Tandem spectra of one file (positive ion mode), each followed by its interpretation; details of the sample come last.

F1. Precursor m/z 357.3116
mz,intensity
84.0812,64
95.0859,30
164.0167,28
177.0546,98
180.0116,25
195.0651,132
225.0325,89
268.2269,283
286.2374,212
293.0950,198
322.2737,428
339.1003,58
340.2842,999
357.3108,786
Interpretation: Ion formula probably C20H41N2O3+. It comes off at 2.9 min.
Peak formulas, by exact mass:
- m/z 84.0812 C5H10N+
- m/z 268.2269 C16H30NO2+
- m/z 286.2374 C16H32NO3+
- m/z 322.2737 C20H36NO2+
- m/z 340.2842 C20H38NO3+
- m/z 357.3108 precursor

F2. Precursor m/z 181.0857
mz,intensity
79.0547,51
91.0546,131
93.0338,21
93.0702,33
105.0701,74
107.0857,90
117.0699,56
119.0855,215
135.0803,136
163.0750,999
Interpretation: Ion C10H13O3+, likely [M+H]+ of C10H12O3; structure open. It comes off at 2.9 min.
Peak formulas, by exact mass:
- m/z 79.0547 C6H7+
- m/z 91.0546 C7H7+
- m/z 105.0701 C8H9+
- m/z 107.0857 C8H11+
- m/z 117.0699 C9H9+
- m/z 119.0855 C9H11+
- m/z 135.0803 C9H11O+
- m/z 163.0750 C10H11O2+

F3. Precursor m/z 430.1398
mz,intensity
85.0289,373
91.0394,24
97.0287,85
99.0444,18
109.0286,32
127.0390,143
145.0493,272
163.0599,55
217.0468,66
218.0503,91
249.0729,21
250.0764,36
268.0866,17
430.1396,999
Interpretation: Ion C17H26NaO11+, likely [M+Na]+ of C17H26O11; structure open. What was isolated is the M+1 isotope of that ion. It comes off at 2.9 min.

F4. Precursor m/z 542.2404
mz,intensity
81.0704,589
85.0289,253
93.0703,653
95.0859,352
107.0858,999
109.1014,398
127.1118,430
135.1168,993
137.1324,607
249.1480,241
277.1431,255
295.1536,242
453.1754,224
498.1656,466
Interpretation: Tentative formulas, best first: C26H40NO9S+ (90% of fragment height). Fragments with one fitting formula: 137.1324 C10H17+, 135.1168 C10H15+, 127.1118 C8H15O+, 109.1014 C8H13+, 107.0858 C8H11+, 95.0859 C7H11+, 93.0703 C7H9+, 85.0289 C4H5O2+, 81.0704 C6H9+. It comes off at 3.1 min.

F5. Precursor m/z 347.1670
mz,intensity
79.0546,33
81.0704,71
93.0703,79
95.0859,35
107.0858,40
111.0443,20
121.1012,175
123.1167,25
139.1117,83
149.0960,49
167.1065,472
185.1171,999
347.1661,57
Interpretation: Ion C14H28NaO8+, likely [M+Na]+ of C14H28O8; structure open. Another ion of the same compound would help confirm this. It comes off at 3.1 min.
Peak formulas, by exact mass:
- m/z 81.0704 C6H9+
- m/z 93.0703 C7H9+
- m/z 121.1012 C9H13+
- m/z 139.1117 C9H15O+
- m/z 149.0960 C10H13O+
- m/z 167.1065 C10H15O2+
- m/z 185.1171 C10H17O3+
- m/z 347.1661 precursor

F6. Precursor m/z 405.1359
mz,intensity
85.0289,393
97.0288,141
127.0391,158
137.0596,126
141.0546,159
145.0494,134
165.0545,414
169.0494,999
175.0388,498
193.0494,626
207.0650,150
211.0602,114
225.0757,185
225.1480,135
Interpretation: Tentative formulas, best first: C21H25O6S+ (92% of fragment height). Fragments with one fitting formula: 141.0546 C7H9O3+, 127.0391 C6H7O3+, 97.0288 C5H5O2+, 85.0289 C4H5O2+. It comes off at 2.7 min.

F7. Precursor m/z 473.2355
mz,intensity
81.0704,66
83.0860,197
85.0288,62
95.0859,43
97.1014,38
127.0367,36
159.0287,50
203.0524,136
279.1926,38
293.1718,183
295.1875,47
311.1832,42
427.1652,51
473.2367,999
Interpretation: Ion formula probably C21H38NaO10+. This scan alone may not settle the call. It comes off at 3.1 min.
Peak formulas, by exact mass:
- m/z 81.0704 C6H9+
- m/z 83.0860 C6H11+
- m/z 85.0288 C4H5O2+
- m/z 95.0859 C7H11+
- m/z 97.1014 C7H13+
- m/z 127.0367 C4H8NaO3+
- m/z 159.0287 C6H7O5+
- m/z 203.0524 C6H12NaO6+
- m/z 279.1926 C15H28NaO3+
- m/z 293.1718 C15H26NaO4+
- m/z 295.1875 C15H28NaO4+
- m/z 311.1832 C15H28NaO5+
- m/z 473.2367 precursor

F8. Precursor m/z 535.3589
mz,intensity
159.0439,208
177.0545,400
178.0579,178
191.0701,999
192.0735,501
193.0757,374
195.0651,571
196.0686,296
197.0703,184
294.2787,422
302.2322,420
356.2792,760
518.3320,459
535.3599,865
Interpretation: No annotation. It comes off at 2.7 min.

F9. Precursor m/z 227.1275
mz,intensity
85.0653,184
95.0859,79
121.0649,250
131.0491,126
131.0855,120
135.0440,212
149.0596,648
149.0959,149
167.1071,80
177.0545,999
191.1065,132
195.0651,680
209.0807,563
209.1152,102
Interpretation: Ion C12H19O4+, likely [M+H]+ of C12H18O4; structure open. Some main peaks are unassigned, so the spectrum may be mixed. It comes off at 3.0 min.

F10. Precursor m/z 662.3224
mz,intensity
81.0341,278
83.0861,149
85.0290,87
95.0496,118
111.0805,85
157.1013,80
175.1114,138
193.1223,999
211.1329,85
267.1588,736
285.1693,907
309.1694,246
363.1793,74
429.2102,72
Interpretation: Ion C27H52NO17+, likely [M+NH4]+ of C27H48O17; structure open. It comes off at 2.9 min.
Peak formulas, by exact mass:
- m/z 81.0341 C5H5O+
- m/z 83.0861 C6H11+
- m/z 85.0290 C4H5O2+
- m/z 95.0496 C6H7O+
- m/z 111.0805 C7H11O+
- m/z 157.1013 C12H13+
- m/z 175.1114 C12H15O+
- m/z 193.1223 C12H17O2+
- m/z 211.1329 C12H19O3+
- m/z 267.1588 C15H23O4+
- m/z 285.1693 C15H25O5+
- m/z 309.1694 C17H25O5+

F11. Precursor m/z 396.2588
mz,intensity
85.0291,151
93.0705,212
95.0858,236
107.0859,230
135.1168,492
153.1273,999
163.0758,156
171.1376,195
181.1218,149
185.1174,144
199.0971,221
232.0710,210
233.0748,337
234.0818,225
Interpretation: Fragments with one fitting formula: 153.1273 C10H17O+, 135.1168 C10H15+, 107.0859 C8H11+, 95.0858 C7H11+, 93.0705 C7H9+, 85.0291 C4H5O2+. It comes off at 2.8 min.

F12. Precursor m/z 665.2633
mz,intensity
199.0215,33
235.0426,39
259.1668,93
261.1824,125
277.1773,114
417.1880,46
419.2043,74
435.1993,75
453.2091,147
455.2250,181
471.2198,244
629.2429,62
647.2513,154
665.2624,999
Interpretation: Mass differences fit 2 H2O to 629.2429. It comes off at 3.2 min.

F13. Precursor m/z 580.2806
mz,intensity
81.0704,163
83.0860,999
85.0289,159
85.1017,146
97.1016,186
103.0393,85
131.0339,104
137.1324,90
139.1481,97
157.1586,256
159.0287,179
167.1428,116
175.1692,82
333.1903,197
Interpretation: Ion formula probably C22H46NO16+. It comes off at 3.1 min.
Peak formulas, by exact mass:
- m/z 81.0704 C6H9+
- m/z 83.0860 C6H11+
- m/z 85.0289 C4H5O2+
- m/z 85.1017 C6H13+
- m/z 97.1016 C7H13+
- m/z 103.0393 C4H7O3+
- m/z 131.0339 C5H7O4+
- m/z 137.1324 C10H17+
- m/z 139.1481 C10H19+
- m/z 157.1586 C10H21O+
- m/z 159.0287 C6H7O5+
- m/z 167.1428 C11H19O+
- m/z 175.1692 C10H23O2+

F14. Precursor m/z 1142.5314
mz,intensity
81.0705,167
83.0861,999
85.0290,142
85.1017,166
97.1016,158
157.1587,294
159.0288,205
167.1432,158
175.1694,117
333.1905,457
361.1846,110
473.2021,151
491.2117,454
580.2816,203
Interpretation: Fragments with one fitting formula: 167.1432 C11H19O+, 157.1587 C10H21O+, 97.1016 C7H13+, 85.1017 C6H13+, 85.0290 C4H5O2+, 83.0861 C6H11+, 81.0705 C6H9+. It comes off at 3.1 min.

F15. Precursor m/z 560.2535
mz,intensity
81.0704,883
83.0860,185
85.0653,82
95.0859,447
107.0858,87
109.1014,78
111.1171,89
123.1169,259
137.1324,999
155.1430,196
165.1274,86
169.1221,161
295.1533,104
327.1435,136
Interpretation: Ion C22H42NO15+, likely [M+NH4]+ of C22H38O15; structure open. This scan alone may not settle the call. It comes off at 3.1 min.
Peak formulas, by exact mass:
- m/z 81.0704 C6H9+
- m/z 83.0860 C6H11+
- m/z 85.0653 C5H9O+
- m/z 95.0859 C7H11+
- m/z 107.0858 C8H11+
- m/z 109.1014 C8H13+
- m/z 111.1171 C8H15+
- m/z 123.1169 C9H15+
- m/z 137.1324 C10H17+
- m/z 155.1430 C10H19O+
- m/z 165.1274 C11H17O+
- m/z 169.1221 C10H17O2+

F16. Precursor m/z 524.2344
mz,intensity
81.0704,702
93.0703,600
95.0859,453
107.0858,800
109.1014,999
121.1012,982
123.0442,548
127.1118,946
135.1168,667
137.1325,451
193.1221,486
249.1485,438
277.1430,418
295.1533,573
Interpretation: Ion C22H38NO13+, likely [M+NH4]+ of C22H34O13; structure open. This scan alone may not settle the call. It comes off at 3.1 min.
Peak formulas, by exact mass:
- m/z 81.0704 C6H9+
- m/z 93.0703 C7H9+
- m/z 95.0859 C7H11+
- m/z 107.0858 C8H11+
- m/z 109.1014 C8H13+
- m/z 121.1012 C9H13+
- m/z 123.0442 C7H7O2+
- m/z 127.1118 C8H15O+
- m/z 135.1168 C10H15+
- m/z 137.1325 C10H17+
- m/z 193.1221 C12H17O2+
- m/z 249.1485 C15H21O3+
- m/z 277.1430 C16H21O4+

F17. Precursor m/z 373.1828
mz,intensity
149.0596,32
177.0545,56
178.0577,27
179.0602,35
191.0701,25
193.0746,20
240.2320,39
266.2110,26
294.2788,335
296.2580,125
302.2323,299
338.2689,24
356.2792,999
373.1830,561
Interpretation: The ion is C16H30NaO8+. This scan alone may not settle the call. Some main peaks are unassigned, so the spectrum may be mixed. It comes off at 2.8 min.

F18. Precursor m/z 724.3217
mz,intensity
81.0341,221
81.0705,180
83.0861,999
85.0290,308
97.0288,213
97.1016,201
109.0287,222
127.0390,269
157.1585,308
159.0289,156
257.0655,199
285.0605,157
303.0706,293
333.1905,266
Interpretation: Tentative formulas, best first: C28H54NO20+ (97% of fragment height); C32H56NO13P2+ (100% of fragment height). Fragments with one fitting formula: 127.0390 C6H7O3+, 109.0287 C6H5O2+, 97.1016 C7H13+, 97.0288 C5H5O2+, 85.0290 C4H5O2+, 83.0861 C6H11+, 81.0705 C6H9+, 81.0341 C5H5O+. It comes off at 3.2 min.

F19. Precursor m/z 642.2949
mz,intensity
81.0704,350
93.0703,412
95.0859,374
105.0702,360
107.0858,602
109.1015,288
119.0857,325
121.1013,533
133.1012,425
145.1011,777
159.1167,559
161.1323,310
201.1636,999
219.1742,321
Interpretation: Tentative formulas, best first: C27H48NO16+ (100% of fragment height). If C27H48NO16+: fragments: 219.1742 C15H23O+, 201.1636 C15H21+, 161.1323 C12H17+, 159.1167 C12H15+, 145.1011 C11H13+, 133.1012 C10H13+, 121.1013 C9H13+, 119.0857 C9H11+, 109.1015 C8H13+, 107.0858 C8H11+, 105.0702 C8H9+, 95.0859 C7H11+, 93.0703 C7H9+, 81.0704 C6H9+. It comes off at 3.1 min.

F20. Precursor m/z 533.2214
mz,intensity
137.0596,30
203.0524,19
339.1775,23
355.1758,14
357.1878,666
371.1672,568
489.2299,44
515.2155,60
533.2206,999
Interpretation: Ion formula probably C22H38NaO13+. This scan alone may not settle the call. It comes off at 3.1 min.
Peak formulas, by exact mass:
- m/z 137.0596 C8H9O2+
- m/z 357.1878 C16H30NaO7+
- m/z 371.1672 C16H28NaO8+
- m/z 489.2299 C21H38NaO11+
- m/z 533.2206 precursor
Chance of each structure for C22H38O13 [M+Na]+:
- CC(C)CC(=O)OC1C(CO)OC(OC2(CO)OC(CO)C(O)C2O)C(OC(=O)CC(C)C)C1O: 0.04
- CCC(C)C(=O)OC1C(O)C(OC2(CO)OC(CO)C(O)C2O)OC(CO)C1OC(=O)CC(C)C: 0.04
- CC(C)CC(=O)OC1C(CO)OC(OC2(CO)OC(CO)C(O)C2O)C(O)C1OC(=O)CC(C)C: 0.04
- CCC(C)C(=O)OC1C(CO)OC(OC2(CO)OC(CO)C(O)C2O)C(OC(=O)C(C)CC)C1O: 0.03
- not listed: 0.85

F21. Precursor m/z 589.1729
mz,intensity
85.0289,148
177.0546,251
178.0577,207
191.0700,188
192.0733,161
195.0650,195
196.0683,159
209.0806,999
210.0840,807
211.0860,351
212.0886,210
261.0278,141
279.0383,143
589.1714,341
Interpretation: Ion formula probably C23H34NaO16+. This scan alone may not settle the call. It comes off at 2.7 min.

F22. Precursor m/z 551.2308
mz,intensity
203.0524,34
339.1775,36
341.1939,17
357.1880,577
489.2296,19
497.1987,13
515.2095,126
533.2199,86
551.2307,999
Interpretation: Ion C22H40NaO14+, likely [M+Na]+ of C22H40O14; structure open. It comes off at 3.1 min.
Peak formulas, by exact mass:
- m/z 203.0524 C6H12NaO6+
- m/z 339.1775 C16H28NaO6+
- m/z 357.1880 C16H30NaO7+
- m/z 533.2199 C22H38NaO13+
- m/z 551.2307 precursor

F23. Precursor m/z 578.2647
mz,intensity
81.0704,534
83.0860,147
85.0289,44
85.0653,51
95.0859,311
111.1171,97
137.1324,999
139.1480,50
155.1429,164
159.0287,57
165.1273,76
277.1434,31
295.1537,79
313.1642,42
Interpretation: Ion formula probably C22H44NO16+. Another ion of the same compound would help confirm this. It comes off at 3.0 min.
Peak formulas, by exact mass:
- m/z 81.0704 C6H9+
- m/z 83.0860 C6H11+
- m/z 85.0289 C4H5O2+
- m/z 85.0653 C5H9O+
- m/z 95.0859 C7H11+
- m/z 111.1171 C8H15+
- m/z 137.1324 C10H17+
- m/z 139.1480 C10H19+
- m/z 155.1429 C10H19O+
- m/z 159.0287 C6H7O5+
- m/z 165.1273 C11H17O+
- m/z 295.1537 C16H23O5+
- m/z 313.1642 C16H25O6+

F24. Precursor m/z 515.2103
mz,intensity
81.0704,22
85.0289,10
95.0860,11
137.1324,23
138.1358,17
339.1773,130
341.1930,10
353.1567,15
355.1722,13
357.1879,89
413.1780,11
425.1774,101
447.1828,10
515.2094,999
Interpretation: Ion formula probably C22H36NaO12+. It comes off at 3.1 min.
Peak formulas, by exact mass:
- m/z 81.0704 C6H9+
- m/z 85.0289 C4H5O2+
- m/z 95.0860 C7H11+
- m/z 137.1324 C10H17+
- m/z 339.1773 C16H28NaO6+
- m/z 341.1930 C16H30NaO6+
- m/z 353.1567 C16H26NaO7+
- m/z 355.1722 C16H28NaO7+
- m/z 357.1879 C16H30NaO7+
- m/z 413.1780 C18H30NaO9+
- m/z 425.1774 C19H30NaO9+
- m/z 515.2094 precursor

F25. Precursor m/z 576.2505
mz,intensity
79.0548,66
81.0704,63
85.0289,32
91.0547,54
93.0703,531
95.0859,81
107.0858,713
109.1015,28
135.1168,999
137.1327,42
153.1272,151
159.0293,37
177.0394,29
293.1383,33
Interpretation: Tentative formulas, best first: C22H42NO16+ (98% of fragment height); C33H39NO6P+ (98% of fragment height). Fragments with one fitting formula: 135.1168 C10H15+, 107.0858 C8H11+, 95.0859 C7H11+, 93.0703 C7H9+, 91.0547 C7H7+, 81.0704 C6H9+, 79.0548 C6H7+. It comes off at 2.9 min.

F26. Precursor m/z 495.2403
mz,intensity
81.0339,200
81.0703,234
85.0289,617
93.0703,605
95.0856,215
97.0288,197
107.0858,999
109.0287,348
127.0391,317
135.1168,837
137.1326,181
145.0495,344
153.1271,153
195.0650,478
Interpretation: Tentative formulas, best first: C26H39O7S+ (97% of fragment height). If right, neutral C26H38O7S, [M+H]+. If C26H39O7S+: assigned ions: 195.0650 C10H11O4+, 153.1271 C10H17O+, 145.0495 C6H9O4+, 137.1326 C10H17+, 135.1168 C10H15+, 127.0391 C6H7O3+, 109.0287 C6H5O2+, 107.0858 C8H11+, 97.0288 C5H5O2+, 95.0856 C7H11+, 93.0703 C7H9+, 85.0289 C4H5O2+, 81.0703 C6H9+, 81.0339 C5H5O+. It comes off at 3.0 min.

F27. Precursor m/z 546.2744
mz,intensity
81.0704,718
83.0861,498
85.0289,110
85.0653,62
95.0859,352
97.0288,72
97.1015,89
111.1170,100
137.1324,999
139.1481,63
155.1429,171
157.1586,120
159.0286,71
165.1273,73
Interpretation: Ion C22H44NO14+, likely [M+NH4]+ of C22H40O14; structure open. It comes off at 3.2 min.
Peak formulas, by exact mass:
- m/z 81.0704 C6H9+
- m/z 83.0861 C6H11+
- m/z 85.0289 C4H5O2+
- m/z 85.0653 C5H9O+
- m/z 95.0859 C7H11+
- m/z 97.0288 C5H5O2+
- m/z 97.1015 C7H13+
- m/z 111.1170 C8H15+
- m/z 137.1324 C10H17+
- m/z 139.1481 C10H19+
- m/z 155.1429 C10H19O+
- m/z 157.1586 C10H21O+
- m/z 159.0286 C6H7O5+
- m/z 165.1273 C11H17O+

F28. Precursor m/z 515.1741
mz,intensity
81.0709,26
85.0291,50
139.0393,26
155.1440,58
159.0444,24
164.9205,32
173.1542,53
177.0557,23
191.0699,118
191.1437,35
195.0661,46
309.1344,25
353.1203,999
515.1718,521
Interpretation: Tentative formulas, best first: C22H28N4NaO9+ (82% of fragment height). Mass differences fit C12H20O10 to 191.0699. Fragments with one fitting formula: 173.1542 C10H21O2+. It comes off at 2.7 min.

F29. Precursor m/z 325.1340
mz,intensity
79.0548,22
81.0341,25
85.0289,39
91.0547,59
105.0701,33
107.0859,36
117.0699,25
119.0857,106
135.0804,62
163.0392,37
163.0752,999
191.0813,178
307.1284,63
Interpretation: Fragments with one fitting formula: 135.0804 C9H11O+, 119.0857 C9H11+, 91.0547 C7H7+. It comes off at 3.0 min.

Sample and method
Organism or sample type: Stachytarpheta cayennensis
MS platform: Q Exactive
Run details: material: plant; latitude and longitude as deposited: 21.63 N, 158.04 W; extract: methanol-water (4:1); method: C18 reverse phase, positive mode, Q Exactive
Study: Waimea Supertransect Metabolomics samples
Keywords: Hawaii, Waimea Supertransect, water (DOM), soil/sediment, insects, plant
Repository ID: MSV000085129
